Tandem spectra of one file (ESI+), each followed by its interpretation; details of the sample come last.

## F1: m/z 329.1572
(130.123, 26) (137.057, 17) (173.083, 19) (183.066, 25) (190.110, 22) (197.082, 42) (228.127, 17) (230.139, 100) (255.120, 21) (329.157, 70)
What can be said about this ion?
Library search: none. No formula scored well. Fragments with one fitting formula: 130.123 C7H16NO+. Elutes at 2.1 min.

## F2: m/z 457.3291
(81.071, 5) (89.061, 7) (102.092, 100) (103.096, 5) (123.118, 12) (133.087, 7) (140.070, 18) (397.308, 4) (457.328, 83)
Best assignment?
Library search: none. No formula scored well. Fragments with one fitting formula: 133.087 C6H13O3+, 123.118 C9H15+, 102.092 C5H12NO+, 81.071 C6H9+. Elutes at 2.1 min.

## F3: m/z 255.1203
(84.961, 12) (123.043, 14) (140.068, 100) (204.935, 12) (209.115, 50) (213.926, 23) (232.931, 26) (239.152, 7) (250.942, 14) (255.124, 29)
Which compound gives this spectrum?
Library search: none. No formula scored well. Neutral losses: CH2O2 to 209.115. Elutes at 2.1 min.

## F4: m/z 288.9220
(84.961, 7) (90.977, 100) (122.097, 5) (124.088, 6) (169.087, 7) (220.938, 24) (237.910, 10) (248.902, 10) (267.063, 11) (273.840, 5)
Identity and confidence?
Likely inorganic or metal-containing ion. Estimated probability 0.80. Elutes at 2.1 min.

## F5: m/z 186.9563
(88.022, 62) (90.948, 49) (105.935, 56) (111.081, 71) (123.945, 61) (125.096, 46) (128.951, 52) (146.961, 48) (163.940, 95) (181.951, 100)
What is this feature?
Likely inorganic or metal-containing ion. Estimated probability 0.65. Elutes at 2.1 min.

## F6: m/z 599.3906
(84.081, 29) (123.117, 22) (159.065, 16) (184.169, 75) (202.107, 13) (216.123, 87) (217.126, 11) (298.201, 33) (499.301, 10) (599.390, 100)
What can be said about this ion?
Ion formula probably C31H55N2O9+. Estimated probability 0.67. Elutes at 2.1 min.
Fragment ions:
599.390 C31H55N2O9+ (precursor)
499.301 C25H43N2O8+ (loss of C6H12O)
298.201 C16H28NO4+
216.123 C10H18NO4+
202.107 C9H16NO4+
184.169 C11H22NO+
159.065 C7H11O4+
123.117 C9H15+
84.081 C5H10N+

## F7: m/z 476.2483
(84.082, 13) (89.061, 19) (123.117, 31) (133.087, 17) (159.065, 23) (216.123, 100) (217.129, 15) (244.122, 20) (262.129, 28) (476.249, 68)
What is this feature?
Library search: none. No formula scored well. Fragments with one fitting formula: 123.117 C9H15+, 84.082 C5H10N+. Elutes at 2.1 min.

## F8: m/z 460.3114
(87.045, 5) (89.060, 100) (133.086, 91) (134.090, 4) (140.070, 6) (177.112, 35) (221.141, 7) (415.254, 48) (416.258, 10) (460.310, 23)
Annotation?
[M+NH4]+ of C20H42O10; best candidate, uncertain: PEG-10EO, CCOCCOCCOCCOCCOCCOCCOCCOCCOCCO. Class: Organooxygen compounds. Estimated probability 0.55. Elutes at 2.1 min.
Chance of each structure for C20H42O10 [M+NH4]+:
PEG-10EO, CCOCCOCCOCCOCCOCCOCCOCCOCCOCCO 0.55
none of these 0.45
Fragment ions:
460.310 C20H46NO10+ (precursor)
415.254 C18H39O10+ (loss of C2H7N)
177.112 C8H17O4+
133.086 C6H13O3+
89.060 C4H9O2+
87.045 C4H7O2+

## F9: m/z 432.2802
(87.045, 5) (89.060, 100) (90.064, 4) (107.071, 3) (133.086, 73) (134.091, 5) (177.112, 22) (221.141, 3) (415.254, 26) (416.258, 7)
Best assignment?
[M+NH4]+ of C18H38O10, probably Nonaethylene glycol, OCCOCCOCCOCCOCCOCCOCCOCCOCCO. Class: Organooxygen compounds. Estimated probability 0.88. Elutes at 2.2 min.
Chance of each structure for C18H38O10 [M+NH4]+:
Nonaethylene glycol, OCCOCCOCCOCCOCCOCCOCCOCCOCCO 0.88
none of these 0.12
Fragment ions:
415.254 C18H39O10+ (loss of NH3)
177.112 C8H17O4+
133.086 C6H13O3+
89.060 C4H9O2+
87.045 C4H7O2+

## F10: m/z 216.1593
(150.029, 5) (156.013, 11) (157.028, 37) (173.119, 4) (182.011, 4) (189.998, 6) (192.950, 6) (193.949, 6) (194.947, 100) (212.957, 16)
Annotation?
Ion formula probably C11H22NO3+. This scan alone may not settle the call. Much of the strong signal is not assigned to this ion. Elutes at 2.2 min.

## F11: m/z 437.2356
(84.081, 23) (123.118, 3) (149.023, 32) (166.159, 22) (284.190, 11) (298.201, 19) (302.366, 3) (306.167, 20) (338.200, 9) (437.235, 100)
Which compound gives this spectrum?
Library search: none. No formula scored well. Fragments with one fitting formula: 166.159 C11H20N+, 123.118 C9H15+, 84.081 C5H10N+. Commonly read as 84.081 (lysine or pipecolate immonium), though other structures fit. Elutes at 2.2 min.

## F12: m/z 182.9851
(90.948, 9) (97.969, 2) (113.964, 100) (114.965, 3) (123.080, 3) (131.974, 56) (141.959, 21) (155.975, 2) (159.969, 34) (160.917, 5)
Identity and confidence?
Likely inorganic or metal-containing ion. Estimated probability 0.80. Elutes at 2.3 min.

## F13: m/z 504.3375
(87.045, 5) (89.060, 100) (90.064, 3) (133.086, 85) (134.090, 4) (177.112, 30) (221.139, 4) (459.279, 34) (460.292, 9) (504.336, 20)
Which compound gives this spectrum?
[M+NH4]+ of C22H46O11; best candidate, uncertain: CCOCCOCCOCCOCCOCCOCCOCCOCCOCCOCCO. Class: Organooxygen compounds. Estimated probability 0.63. Elutes at 2.3 min.
Chance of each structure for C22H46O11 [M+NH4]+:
CCOCCOCCOCCOCCOCCOCCOCCOCCOCCOCCO 0.63
OCCOCCOCCOCCOCCCCOCCOCCOCCOCCOCCO 0.03
none of these 0.34
Fragment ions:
504.336 C22H50NO11+ (precursor)
177.112 C8H17O4+
133.086 C6H13O3+
89.060 C4H9O2+
87.045 C4H7O2+

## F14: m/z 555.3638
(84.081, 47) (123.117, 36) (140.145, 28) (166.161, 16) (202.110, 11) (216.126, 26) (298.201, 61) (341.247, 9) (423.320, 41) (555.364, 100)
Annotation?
C29H51N2O8+; most likely C29H50N2O8 as [M+H]+. No structure assigned. Estimated probability 0.86. Elutes at 2.3 min.
Fragment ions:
555.364 C29H51N2O8+ (precursor)
298.201 C16H28NO4+
216.126 C13H16N2O+•
202.110 C12H14N2O+•
123.117 C9H15+
84.081 C5H10N+

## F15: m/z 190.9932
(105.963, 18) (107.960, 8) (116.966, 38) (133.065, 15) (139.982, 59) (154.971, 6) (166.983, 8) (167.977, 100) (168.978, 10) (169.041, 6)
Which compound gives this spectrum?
Likely inorganic or metal-containing ion. Estimated probability 0.80. Elutes at 2.3 min.

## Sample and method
Organism or sample type: Homo sapiens
Acquired on: Q Exactive
Preparation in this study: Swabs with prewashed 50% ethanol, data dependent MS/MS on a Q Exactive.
Extract: 50% ethanol swab
Material: skin or object surface swab
Project: MS Group 4 Person 4.1 through 4.4
